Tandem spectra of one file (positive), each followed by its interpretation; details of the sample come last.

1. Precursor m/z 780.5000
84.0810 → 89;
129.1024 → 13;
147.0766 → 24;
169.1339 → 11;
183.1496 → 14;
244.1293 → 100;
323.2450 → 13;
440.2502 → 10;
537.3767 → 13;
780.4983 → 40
By mass alone: 169.1339 C9H17N2O+, 147.0766 C5H11N2O3+, 129.1024 C6H13N2O+, 84.0810 C5H10N+. RT = 2.0 min

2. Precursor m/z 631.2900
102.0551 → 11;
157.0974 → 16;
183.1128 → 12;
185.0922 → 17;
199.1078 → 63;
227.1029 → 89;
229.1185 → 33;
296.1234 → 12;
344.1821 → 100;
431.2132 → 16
By mass alone: 157.0974 C7H13N2O2+, 102.0551 C4H8NO2+. RT = 1.6 min

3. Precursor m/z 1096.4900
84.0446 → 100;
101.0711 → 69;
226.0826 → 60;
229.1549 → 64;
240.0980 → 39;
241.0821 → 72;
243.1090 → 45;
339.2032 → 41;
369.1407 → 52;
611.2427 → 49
By mass alone: 101.0711 C4H9N2O+, 84.0446 C4H6NO+. RT = 2.0 min

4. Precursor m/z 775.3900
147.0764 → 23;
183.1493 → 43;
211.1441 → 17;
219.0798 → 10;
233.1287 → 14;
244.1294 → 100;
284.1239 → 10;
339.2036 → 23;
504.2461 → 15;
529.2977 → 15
By mass alone: 147.0764 C5H11N2O3+. RT = 2.0 min

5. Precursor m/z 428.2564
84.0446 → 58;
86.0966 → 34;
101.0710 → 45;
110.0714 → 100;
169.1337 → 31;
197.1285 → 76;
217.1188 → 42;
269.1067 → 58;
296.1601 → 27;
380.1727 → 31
By mass alone: 169.1337 C9H17N2O+, 110.0714 C5H8N3+, 101.0710 C4H9N2O+, 86.0966 C5H12N+, 84.0446 C4H6NO+. RT = 1.7 min

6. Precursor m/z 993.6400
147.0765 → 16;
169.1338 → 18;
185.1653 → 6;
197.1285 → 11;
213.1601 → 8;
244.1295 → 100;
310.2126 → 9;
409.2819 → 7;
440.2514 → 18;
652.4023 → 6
By mass alone: 169.1338 C9H17N2O+, 147.0765 C5H11N2O3+. RT = 2.2 min

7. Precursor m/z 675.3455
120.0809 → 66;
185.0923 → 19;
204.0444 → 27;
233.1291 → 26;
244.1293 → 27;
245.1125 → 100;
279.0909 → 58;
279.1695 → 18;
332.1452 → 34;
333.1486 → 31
By mass alone: 120.0809 C8H10N+. RT = 2.0 min

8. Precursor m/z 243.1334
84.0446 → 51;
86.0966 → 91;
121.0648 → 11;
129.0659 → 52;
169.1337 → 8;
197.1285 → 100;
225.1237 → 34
Mass differences fit H2O to 225.1237, CH2O2 to 197.1285. Fragments: 197.1285 C10H17N2O2+, 86.0966 C5H12N+. C11H19N2O4+; most likely C11H18N2O4 as [M+H]+. No structure assigned. RT = 1.6 min.
Ranked candidates for C11H18N2O4 [M+H]+: 3-(5-butan-2-yl-3,6-dioxopiperazin-2-yl)propanoic acid, CCC(C)C1NC(=O)C(CCC(=O)O)NC1=O: 6%; PyroglutamylIsoleucine, CCC(C)C(NC(=O)C1CCC(=O)N1)C(=O)O: 6%; Pyroglutamylleucine, CC(C)CC(NC(=O)C1CCC(=O)N1)C(=O)O: 5%; none of these: 83%

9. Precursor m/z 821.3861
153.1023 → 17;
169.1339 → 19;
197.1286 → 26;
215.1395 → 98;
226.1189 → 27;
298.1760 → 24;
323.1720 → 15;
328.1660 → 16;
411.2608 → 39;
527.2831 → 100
By mass alone: 169.1339 C9H17N2O+, 153.1023 C8H13N2O+. RT = 2.1 min

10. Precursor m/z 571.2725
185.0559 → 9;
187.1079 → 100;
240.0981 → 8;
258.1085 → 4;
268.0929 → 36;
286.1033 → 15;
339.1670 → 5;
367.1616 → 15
Fragments: 268.0929 C11H14N3O5+, 187.1079 C8H15N2O3+. C24H39N6O10+; most likely C24H38N6O10 as [M+H]+. No structure assigned. RT = 1.5 min

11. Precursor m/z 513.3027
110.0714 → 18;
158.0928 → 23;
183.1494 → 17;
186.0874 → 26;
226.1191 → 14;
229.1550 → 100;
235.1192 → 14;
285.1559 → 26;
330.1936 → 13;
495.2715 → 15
By mass alone: 158.0928 C6H12N3O2+, 110.0714 C5H8N3+. RT = 2.2 min

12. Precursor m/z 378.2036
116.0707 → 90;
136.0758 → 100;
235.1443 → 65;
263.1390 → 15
Fragments: 235.1443 C13H19N2O2+, 136.0758 C8H10NO+, 116.0707 C5H10NO2+. [M+H]+ of C19H27N3O5; a weak lead is Tyr-Val-Pro, CC(C)C(NC(=O)C(N)Cc1ccc(O)cc1)C(=O)N1CCCC1C(=O)O or something close to it. RT = 1.5 min.
Ranked candidates for C19H27N3O5 [M+H]+: Val-Tyr-Pro, CC(C)C(N)C(=O)NC(Cc1ccc(O)cc1)C(=O)N1CCCC1C(=O)O: 27%; Tyr-Val-Pro, CC(C)C(NC(=O)C(N)Cc1ccc(O)cc1)C(=O)N1CCCC1C(=O)O: 20%; none of these: 53%

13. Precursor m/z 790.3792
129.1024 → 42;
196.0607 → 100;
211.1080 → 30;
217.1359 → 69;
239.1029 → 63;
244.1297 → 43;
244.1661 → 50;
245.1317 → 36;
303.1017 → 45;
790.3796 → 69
Ion formula probably C37H56N7O10S+. RT = 2.0 min

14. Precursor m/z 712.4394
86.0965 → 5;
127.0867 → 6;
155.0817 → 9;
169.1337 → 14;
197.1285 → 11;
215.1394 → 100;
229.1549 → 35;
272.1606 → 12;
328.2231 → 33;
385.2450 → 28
By mass alone: 169.1337 C9H17N2O+, 155.0817 C7H11N2O2+, 127.0867 C6H11N2O+, 86.0965 C5H12N+. Formula candidates: C36H62N3O11+ (score 0.32, explains 100%). RT = 2.0 min

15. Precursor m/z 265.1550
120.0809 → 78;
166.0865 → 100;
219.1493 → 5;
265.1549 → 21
[M+H]+ of C14H20N2O3; a weak lead is 2-(5-aminopentanoylamino)-3-phenylpropanoic acid, NCCCCC(=O)NC(Cc1ccccc1)C(=O)O or something close to it. Likely class: Carboxylic acids and derivatives. RT = 1.7 min.
Ranked candidates for C14H20N2O3 [M+H]+: 2-(5-aminopentanoylamino)-3-phenylpropanoic acid, NCCCCC(=O)NC(Cc1ccccc1)C(=O)O: 24%; 2-(4-aminopentanoylamino)-3-phenylpropanoic acid, CC(N)CCC(=O)NC(Cc1ccccc1)C(=O)O: 11%; 2-[(4-amino-2-methylbutanoyl)amino]-3-phenylpropanoic acid, CC(CCN)C(=O)NC(Cc1ccccc1)C(=O)O: 4%; none of these: 61%

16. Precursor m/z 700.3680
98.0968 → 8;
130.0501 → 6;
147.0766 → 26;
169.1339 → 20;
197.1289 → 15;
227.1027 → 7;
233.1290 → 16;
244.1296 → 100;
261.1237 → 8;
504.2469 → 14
By mass alone: 169.1339 C9H17N2O+, 147.0766 C5H11N2O3+, 130.0501 C5H8NO3+, 98.0968 C6H12N+. Formula candidates: C40H48F2N5O4+ (score 0.39, explains 100%). RT = 2.1 min

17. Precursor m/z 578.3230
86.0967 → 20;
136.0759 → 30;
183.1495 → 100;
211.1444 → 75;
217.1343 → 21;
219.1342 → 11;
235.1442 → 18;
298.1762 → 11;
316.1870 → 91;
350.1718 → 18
By mass alone: 136.0759 C8H10NO+, 86.0967 C5H12N+. Formula candidates: C33H44N3O6+ (score 0.32, explains 97%). RT = 2.1 min

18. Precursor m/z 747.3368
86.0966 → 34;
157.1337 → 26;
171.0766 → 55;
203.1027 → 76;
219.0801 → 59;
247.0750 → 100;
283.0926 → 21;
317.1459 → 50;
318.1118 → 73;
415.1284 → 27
Peaks explained: 203.1027 C8H15N2O4+, 171.0766 C7H11N2O3+. C30H51N8O12S+; most likely C30H50N8O12S as [M+H]+. No structure assigned. RT = 1.9 min

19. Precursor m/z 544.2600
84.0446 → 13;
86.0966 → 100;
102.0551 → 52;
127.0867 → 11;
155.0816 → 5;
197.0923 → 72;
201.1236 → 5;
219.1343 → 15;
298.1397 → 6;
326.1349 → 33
Assigned ions: 197.0923 C9H13N2O3+, 102.0551 C4H8NO2+, 86.0966 C5H12N+. C23H38N5O10+; most likely C23H37N5O10 as [M+H]+. No structure assigned. RT = 2.1 min

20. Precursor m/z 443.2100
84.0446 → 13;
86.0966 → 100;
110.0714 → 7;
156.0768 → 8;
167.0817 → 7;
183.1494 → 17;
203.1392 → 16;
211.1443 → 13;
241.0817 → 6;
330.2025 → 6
By mass alone: 167.0817 C8H11N2O2+, 156.0768 C6H10N3O2+, 110.0714 C5H8N3+, 86.0966 C5H12N+, 84.0446 C4H6NO+. RT = 1.9 min

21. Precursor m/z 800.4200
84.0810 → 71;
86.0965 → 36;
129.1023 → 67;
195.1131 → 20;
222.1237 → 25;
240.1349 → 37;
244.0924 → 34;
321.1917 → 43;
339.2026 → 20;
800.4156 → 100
By mass alone: 129.1023 C6H13N2O+, 86.0965 C5H12N+, 84.0810 C5H10N+. RT = 1.9 min

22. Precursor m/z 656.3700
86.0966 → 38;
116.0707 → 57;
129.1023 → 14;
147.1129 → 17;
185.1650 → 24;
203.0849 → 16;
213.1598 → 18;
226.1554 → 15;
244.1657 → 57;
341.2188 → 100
By mass alone: 147.1129 C6H15N2O2+, 129.1023 C6H13N2O+, 116.0707 C5H10NO2+, 86.0966 C5H12N+. RT = 1.7 min

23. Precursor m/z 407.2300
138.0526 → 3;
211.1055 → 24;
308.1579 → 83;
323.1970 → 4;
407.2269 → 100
Ion formula probably C20H31N4O5+. The call may need more than this one scan. RT = 2.0 min

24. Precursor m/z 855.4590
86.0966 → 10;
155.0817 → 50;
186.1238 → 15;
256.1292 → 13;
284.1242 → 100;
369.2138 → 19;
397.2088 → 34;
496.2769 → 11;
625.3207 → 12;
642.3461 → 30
Assigned ions: 642.3461 C28H48N7O10+, 284.1242 C12H18N3O5+, 256.1292 C11H18N3O4+, 186.1238 C8H16N3O2+, 155.0817 C7H11N2O2+, 86.0966 C5H12N+. C37H63N10O13+; most likely C37H62N10O13 as [M+H]+. No structure assigned. RT = 2.2 min

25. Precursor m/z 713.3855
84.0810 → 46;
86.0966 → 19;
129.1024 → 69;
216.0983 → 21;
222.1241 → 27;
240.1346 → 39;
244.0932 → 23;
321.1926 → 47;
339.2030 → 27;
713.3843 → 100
Fragments: 321.1926 C16H25N4O3+, 240.1346 C11H18N3O3+, 129.1024 C6H13N2O+, 84.0810 C5H10N+. Ion formula probably C31H53N8O11+. RT = 2.1 min

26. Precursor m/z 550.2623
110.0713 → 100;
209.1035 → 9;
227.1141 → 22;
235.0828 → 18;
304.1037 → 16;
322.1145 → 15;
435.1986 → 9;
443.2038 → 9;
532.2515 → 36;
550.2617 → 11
Mass differences fit H2O to 532.2515. By mass alone: 110.0713 C5H8N3+. RT = 1.8 min

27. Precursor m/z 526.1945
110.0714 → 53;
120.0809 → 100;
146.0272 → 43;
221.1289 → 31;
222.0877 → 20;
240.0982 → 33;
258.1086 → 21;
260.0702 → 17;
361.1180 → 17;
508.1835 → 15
Mass differences fit H2O to 508.1835. By mass alone: 120.0809 C8H10N+, 110.0714 C5H8N3+. RT = 1.8 min

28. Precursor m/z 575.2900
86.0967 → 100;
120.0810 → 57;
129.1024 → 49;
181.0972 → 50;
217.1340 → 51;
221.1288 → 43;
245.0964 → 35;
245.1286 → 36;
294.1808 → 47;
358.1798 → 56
By mass alone: 129.1024 C6H13N2O+, 120.0810 C8H10N+, 86.0967 C5H12N+. Formula candidates: C29H43N4O6S+ (score 0.23, explains 100%). RT = 1.5 min

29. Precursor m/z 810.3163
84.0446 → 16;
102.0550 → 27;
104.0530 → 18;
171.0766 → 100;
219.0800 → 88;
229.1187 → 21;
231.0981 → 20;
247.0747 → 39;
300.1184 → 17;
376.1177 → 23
Peaks explained: 229.1187 C10H17N2O4+, 171.0766 C7H11N2O3+, 104.0530 C4H10NS+, 102.0550 C4H8NO2+. Ion formula probably C31H52N7O16S+. RT = 1.9 min.
Ranked candidates for C31H51N7O16S [M+H]+: CSCCC(NC(=O)C(N)CC(=O)O)C(=O)NC(CCC(=O)O)C(=O)NC(CO)C(=O)NC(C(=O)NC(CCC(=O)O)C(=O)NC(C(=O)O)C(C)C)C(C)O (in silico): 12%; none of these: 88%

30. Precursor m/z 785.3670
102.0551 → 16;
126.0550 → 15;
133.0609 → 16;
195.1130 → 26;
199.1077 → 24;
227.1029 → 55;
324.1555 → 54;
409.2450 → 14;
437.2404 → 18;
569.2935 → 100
Peaks explained: 324.1555 C15H22N3O5+, 227.1029 C10H15N2O4+, 199.1077 C9H15N2O3+, 195.1130 C10H15N2O2+. C33H53N8O14+; most likely C33H52N8O14 as [M+H]+. No structure assigned. RT = 1.8 min

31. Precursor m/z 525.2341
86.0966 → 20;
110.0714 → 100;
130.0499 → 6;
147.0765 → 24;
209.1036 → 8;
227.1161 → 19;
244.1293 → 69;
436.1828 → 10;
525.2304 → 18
By mass alone: 147.0765 C5H11N2O3+, 130.0499 C5H8NO3+, 110.0714 C5H8N3+, 86.0966 C5H12N+. Formula candidates: C27H33N4O7+ (score 0.09, explains 90%). RT = 2.0 min

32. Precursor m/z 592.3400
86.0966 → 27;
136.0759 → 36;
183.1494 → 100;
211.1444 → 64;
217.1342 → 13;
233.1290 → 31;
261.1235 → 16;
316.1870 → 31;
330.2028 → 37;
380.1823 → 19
By mass alone: 136.0759 C8H10NO+, 86.0966 C5H12N+. RT = 2.2 min

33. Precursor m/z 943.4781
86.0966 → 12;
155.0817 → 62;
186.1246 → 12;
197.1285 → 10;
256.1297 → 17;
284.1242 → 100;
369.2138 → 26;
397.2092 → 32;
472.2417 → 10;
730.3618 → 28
By mass alone: 155.0817 C7H11N2O2+, 86.0966 C5H12N+. RT = 2.1 min

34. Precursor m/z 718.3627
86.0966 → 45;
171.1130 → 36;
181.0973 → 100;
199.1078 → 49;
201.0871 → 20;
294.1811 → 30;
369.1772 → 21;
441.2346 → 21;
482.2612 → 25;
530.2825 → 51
Peaks explained: 199.1078 C9H15N2O3+, 181.0973 C9H13N2O2+. C30H52N7O13+; most likely C30H51N7O13 as [M+H]+. No structure assigned. RT = 2.0 min

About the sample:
Source: Bacillus cereus
Acquired on: Q Exactive
Preparation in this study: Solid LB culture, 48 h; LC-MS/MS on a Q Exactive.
Study design: Bacillus cereus AH187 wild type and mutant strains were grown on solid LB medium for 48 h. The design compares mutants with the wild type by untargeted mass spectrometry.
Strain: AH187
Genotype: eps mutant
Medium: LB agar
Time: 48 h
Data set: Baccereus
Keywords: Bacillus cereus mutants
Repository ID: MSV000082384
